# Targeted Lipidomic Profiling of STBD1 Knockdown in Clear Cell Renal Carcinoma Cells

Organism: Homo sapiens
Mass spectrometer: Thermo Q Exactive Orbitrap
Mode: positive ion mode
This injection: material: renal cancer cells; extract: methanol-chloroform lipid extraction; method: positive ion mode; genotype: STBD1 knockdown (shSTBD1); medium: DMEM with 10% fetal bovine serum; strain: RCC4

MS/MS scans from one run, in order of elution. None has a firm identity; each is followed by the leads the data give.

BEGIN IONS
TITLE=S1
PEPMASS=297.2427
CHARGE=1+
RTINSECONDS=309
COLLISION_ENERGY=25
279.231 100
95.086 46 C7H11+
261.222 28 C18H29O+ loss of 2 H2O
121.102 23 C9H13+ loss of C9H20O3
109.101 20 C8H13+ loss of C10H20O3
297.240 19
135.118 14 C10H15+ loss of C8H18O3
277.865 14
183.175 13 C12H23O+ loss of C6H10O2
END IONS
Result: The ion is C18H33O3+. Confidence 1.00.

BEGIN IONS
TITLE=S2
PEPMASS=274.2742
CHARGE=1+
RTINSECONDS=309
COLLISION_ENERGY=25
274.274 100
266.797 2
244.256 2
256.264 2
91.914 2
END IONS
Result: Tentative composition C16H36NO2+.

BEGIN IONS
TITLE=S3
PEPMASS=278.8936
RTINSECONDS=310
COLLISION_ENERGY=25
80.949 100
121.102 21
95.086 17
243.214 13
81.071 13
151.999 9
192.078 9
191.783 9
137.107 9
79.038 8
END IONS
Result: Likely inorganic or metal-containing ion. A better scan would help confirm this. Confidence 0.78. The spectrum may be mixed.

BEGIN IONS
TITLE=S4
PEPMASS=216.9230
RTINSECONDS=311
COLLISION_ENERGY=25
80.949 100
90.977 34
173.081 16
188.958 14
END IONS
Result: Likely inorganic or metal-containing ion. Confidence 0.65.

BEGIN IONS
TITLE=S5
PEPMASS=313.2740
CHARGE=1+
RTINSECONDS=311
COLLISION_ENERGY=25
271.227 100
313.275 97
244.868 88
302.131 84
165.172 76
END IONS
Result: Tentative composition C19H37O3+. The spectrum may be mixed.

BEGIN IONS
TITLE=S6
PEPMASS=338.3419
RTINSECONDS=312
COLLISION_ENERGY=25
338.342 100 C22H44NO+ precursor
88.113 50 C5H14N+
83.086 42 C6H11+
97.102 35 C7H13+
303.304 26
321.315 23
81.071 18 C6H9+
95.086 15 C7H11+
111.117 15 C8H15+
135.118 13 C10H15+
128.107 13 C7H14NO+
149.132 10 C11H17+ loss of C11H27NO
100.076 9 C5H10NO+
289.037 9
211.150 9
121.101 9 C9H13+
END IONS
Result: Likely the lipid FA 22:1 amide (C22H43NO, [M+H]+). Confidence 0.82.

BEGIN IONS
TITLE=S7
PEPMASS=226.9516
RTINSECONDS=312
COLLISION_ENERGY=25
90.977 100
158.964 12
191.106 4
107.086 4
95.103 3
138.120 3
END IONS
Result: Reads as salt cluster ion (C3HO4F3Na3+). Confidence 0.97.

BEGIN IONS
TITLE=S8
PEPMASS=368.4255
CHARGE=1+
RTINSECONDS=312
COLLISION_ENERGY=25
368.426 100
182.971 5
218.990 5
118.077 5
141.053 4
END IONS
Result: Tentative composition C25H54N+.

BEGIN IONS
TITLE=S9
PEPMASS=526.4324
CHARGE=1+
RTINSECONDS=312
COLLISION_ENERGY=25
133.086 100
89.060 83
327.203 61 C14H31O8+ loss of C13H29N
446.836 23
END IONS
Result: Tentative composition C27H60NO8+. A better scan would help confirm this. Confidence 0.73.

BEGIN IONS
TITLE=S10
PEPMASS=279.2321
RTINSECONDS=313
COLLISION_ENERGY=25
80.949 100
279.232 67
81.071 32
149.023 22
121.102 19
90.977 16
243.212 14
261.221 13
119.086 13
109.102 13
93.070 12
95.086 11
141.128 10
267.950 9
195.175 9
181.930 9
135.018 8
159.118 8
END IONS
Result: The ion is C18H31O2+. The spectrum may be mixed.

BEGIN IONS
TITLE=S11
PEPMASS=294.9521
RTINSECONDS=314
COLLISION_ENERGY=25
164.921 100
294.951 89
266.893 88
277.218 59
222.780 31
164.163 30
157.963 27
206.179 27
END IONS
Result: Likely inorganic or metal-containing ion. A better scan would help confirm this. Confidence 0.78. The spectrum may be mixed.

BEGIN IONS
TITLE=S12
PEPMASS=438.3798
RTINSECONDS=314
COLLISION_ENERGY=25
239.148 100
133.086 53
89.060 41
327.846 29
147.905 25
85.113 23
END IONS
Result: Tentative composition C23H52NO6+. A better scan would help confirm this.

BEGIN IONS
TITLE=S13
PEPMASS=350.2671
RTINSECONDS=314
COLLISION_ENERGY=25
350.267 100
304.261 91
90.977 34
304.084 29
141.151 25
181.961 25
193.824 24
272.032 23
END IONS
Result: Tentative composition C19H37NNaO3+. A better scan would help confirm this.

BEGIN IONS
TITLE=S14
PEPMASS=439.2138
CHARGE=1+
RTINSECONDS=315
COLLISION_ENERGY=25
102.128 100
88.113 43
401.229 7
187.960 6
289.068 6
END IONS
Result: By mass alone: 102.128 C6H16N+, 88.113 C5H14N+.

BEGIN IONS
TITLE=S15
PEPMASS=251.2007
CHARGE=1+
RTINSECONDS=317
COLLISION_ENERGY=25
251.201 100 C16H27O2+ precursor
241.988 72
215.180 32 C16H23+ loss of 2 H2O
95.086 27 C7H11+ loss of C9H16O2
223.977 27
233.190 25 C16H25O+ loss of H2O
81.070 24 C6H9+ loss of C10H18O2
121.101 20 C9H13+ loss of C7H14O2
119.086 15 C9H11+ loss of C7H16O2
93.070 14 C7H9+ loss of C9H18O2
97.065 13 C6H9O+ loss of C10H18O
127.112 13 C8H15O+ loss of C8H12O
99.081 13 C6H11O+ loss of C10H16O
113.097 10 C7H13O+ loss of C9H14O
131.086 10 C10H11+ loss of C6H16O2
135.081 10 C9H11O+ loss of C7H16O
123.080 10 C8H11O+ loss of C8H16O
107.086 9 C8H11+ loss of C8H16O2
149.097 9 C10H13O+ loss of C6H14O
79.055 8 C6H7+ loss of C10H20O2
215.145 8
191.178 7
91.056 7
195.235 7
114.115 7
END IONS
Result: The ion is C16H27O2+. Confidence 0.91.

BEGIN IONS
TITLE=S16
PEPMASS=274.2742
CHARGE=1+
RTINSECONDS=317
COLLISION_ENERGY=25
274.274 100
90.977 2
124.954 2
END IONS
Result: Tentative composition C16H36NO2+. A better scan would help confirm this.

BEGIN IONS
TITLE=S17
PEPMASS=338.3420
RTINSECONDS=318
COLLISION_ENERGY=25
338.342 100 C22H44NO+ precursor
88.113 81 C5H14N+
303.304 43
321.315 35
111.117 29 C8H15+
81.071 26 C6H9+
97.102 25 C7H13+
83.086 25 C6H11+
95.086 22 C7H11+
123.117 15 C9H15+
114.092 15 C6H12NO+
100.077 14 C5H10NO+
109.102 13 C8H13+
125.134 12 C9H17+
149.133 11 C11H17+ loss of C11H27NO
252.215 8
91.986 8
END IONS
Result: Likely the lipid FA 22:1 amide (C22H43NO, [M+H]+). Confidence 0.82.

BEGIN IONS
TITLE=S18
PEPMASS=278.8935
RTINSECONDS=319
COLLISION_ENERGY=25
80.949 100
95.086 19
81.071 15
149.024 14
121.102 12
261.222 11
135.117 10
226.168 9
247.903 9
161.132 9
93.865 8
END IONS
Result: Likely inorganic or metal-containing ion. A better scan would help confirm this. Confidence 0.78. The spectrum may be mixed.

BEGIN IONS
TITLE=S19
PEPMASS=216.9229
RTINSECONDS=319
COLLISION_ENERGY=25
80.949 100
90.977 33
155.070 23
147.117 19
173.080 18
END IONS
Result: Reads as salt cluster ion (C2H2O4ClNa4+). Confidence 0.97.
